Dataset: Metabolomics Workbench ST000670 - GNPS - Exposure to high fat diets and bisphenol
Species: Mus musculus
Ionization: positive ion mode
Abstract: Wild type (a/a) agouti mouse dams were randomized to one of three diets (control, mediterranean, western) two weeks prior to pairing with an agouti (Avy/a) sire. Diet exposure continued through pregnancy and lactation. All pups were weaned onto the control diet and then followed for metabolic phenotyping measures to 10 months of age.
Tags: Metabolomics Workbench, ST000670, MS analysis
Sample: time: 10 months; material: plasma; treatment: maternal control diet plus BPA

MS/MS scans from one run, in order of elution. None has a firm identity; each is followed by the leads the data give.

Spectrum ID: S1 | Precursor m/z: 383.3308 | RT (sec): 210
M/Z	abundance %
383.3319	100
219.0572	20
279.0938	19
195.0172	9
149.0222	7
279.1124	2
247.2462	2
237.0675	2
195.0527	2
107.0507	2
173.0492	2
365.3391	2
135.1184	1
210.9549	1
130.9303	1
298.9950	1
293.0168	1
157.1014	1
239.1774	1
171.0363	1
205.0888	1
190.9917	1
By mass alone: 157.1014 C12H13+, 135.1184 C10H15+.

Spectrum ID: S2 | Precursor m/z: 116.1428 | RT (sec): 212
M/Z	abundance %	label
116.1439	100	C7H18N+ (precursor)
74.0975	44	C4H12N+ (loss of C3H6)
88.0730	16
Tentative composition C7H18N+. Likely class: Organonitrogen compounds.
Possible structures for C7H17N [M+H]+ (probability): Tuaminoheptane, CCCCCC(C)N, p=0.31 | Heptylamine, CCCCCCCN, p=0.03 | something else, p=0.66

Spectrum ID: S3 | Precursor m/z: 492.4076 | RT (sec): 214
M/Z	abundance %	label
478.3871	100	C29H52NO4+ (loss of CH2)
102.1282	85	C6H16N+
492.4054	36	C30H54NO4+ (precursor)
475.2943	35
363.1709	27
307.1107	20
419.2412	16
436.3402	13	C26H46NO4+ (loss of C4H8)
449.3377	13
436.3591	8
251.0442	8
391.2766	8
325.2185	6
149.0250	5
Tentative composition C30H54NO4+. A better scan would help confirm this.

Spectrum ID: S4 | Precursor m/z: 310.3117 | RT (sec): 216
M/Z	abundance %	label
310.3107	100	C20H40NO+ (precursor)
293.2849	13	C20H37O+ (loss of NH3)
275.2735	12	C20H35+ (loss of H2O + NH3)
293.1765	7
293.1949	4
83.0858	4	C6H11+
135.1165	4	C10H15+
149.1323	3	C11H17+
121.1023	3	C9H13+
69.0709	3	C5H9+
55.0559	3
57.0717	3
163.1469	3	C12H19+
101.0604	2
97.1020	2	C7H13+
237.1097	2
111.1181	2	C8H15+
292.2888	2
268.2986	2	C18H38N+ (loss of C2H2O)
268.1260	2
226.2155	1	C14H28NO+ (loss of C6H12)
254.2495	1	C16H32NO+ (loss of C4H8)
Probably FA 20:1 amide, C20H39NO, as [M+H]+.

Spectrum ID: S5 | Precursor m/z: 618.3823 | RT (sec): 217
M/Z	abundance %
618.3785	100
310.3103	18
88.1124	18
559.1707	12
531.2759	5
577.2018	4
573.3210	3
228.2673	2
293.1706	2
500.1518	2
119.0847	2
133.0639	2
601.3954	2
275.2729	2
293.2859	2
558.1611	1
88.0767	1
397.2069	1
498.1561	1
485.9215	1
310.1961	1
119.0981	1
Losses from the precursor: C2H7N to 573.3210. By mass alone: 88.1124 C5H14N+, 88.0767 C4H10NO+.

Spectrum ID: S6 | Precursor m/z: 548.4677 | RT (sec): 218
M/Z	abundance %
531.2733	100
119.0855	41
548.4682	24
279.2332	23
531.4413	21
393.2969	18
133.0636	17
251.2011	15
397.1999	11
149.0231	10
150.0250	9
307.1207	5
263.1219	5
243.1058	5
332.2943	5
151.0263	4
Losses from the precursor: NH3 to 531.4413. By mass alone: 119.0855 C9H11+.

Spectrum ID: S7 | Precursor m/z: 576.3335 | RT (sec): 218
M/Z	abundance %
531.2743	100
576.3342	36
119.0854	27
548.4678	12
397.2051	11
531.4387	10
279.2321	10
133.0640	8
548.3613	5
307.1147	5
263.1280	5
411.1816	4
Ranked ion formulas (unconfirmed): C35H46NO6+ (score 0.15, explains 71%); C28H51NO9P+ (score 0.14, explains 73%). Losses from the precursor: C2H7N to 531.2743.

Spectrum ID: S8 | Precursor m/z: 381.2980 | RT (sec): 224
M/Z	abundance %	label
381.2986	100	C21H42NaO4+ (precursor)
341.3048	33	C21H41O3+ (loss of HNaO)
359.3134	12
298.3096	12
267.2698	4	C18H35O+
376.3376	2
298.3400	1
A weak lead: MG 18:0, C21H42O4, [M+Na]+. Another ion of the same compound would help confirm this.

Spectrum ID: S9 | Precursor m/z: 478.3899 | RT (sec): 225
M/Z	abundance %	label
88.1126	100	C5H14N+
478.3872	21	C29H52NO4+ (precursor)
413.2648	13
391.2854	12	C24H39O4+ (loss of C5H13N)
436.3401	11	C26H46NO4+ (loss of C3H6)
449.3401	10
Tentative composition C29H52NO4+.

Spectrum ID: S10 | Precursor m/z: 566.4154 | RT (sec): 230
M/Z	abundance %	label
538.4233	100	C28H61NO6P+ (loss of CO)
566.4173	84	C29H61NO7P+ (precursor)
184.0725	18	C5H15NO4P+
548.4080	5	C29H59NO6P+ (loss of H2O)
Probably LPC 21:0, C29H60NO7P, as [M+H]+.

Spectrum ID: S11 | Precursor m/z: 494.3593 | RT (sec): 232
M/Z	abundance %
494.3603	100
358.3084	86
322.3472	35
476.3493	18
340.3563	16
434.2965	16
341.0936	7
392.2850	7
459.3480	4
The ion is C25H53NO6P+. A better scan would help confirm this.

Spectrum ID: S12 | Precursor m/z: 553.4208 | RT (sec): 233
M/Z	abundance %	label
494.3597	100
553.4197	76	C31H57N2O6+ (precursor)
322.3463	34	C22H44N+
434.2909	18
340.3558	16	C22H46NO+
59.0625	15
494.1991	10
476.3483	8
434.3142	7
535.4112	7	C31H55N2O5+ (loss of H2O)
392.2887	6
459.3524	6
451.3134	5	C25H43N2O5+
59.0754	5
511.2873	4
Tentative composition C31H57N2O6+. Another ion of the same compound would help confirm this.

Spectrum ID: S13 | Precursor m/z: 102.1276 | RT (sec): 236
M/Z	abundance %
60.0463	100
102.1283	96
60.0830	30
Tentative composition C6H16N+.

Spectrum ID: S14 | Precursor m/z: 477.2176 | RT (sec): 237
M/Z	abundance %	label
435.1692	100	C19H33O7P2+ (loss of C3H6)
229.0028	63	C5H11O6P2+
477.2164	48	C22H39O7P2+ (precursor)
183.0417	31
165.0302	19	C5H10O4P+
379.1070	14	C15H25O7P2+ (loss of C7H14)
417.1606	8	C19H31O6P2+ (loss of C3H8O)
147.0195	6	C5H8O3P+
Tentative composition C22H39O7P2+. Likely class: Benzene and substituted derivatives.

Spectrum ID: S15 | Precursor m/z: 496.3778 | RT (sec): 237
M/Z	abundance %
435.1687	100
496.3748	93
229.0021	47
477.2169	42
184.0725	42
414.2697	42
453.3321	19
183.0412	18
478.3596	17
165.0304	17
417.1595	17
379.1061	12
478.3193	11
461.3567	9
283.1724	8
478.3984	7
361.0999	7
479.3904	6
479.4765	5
C25H55NO6P+; most likely C25H54NO6P as [M+H]+. No structure assigned.
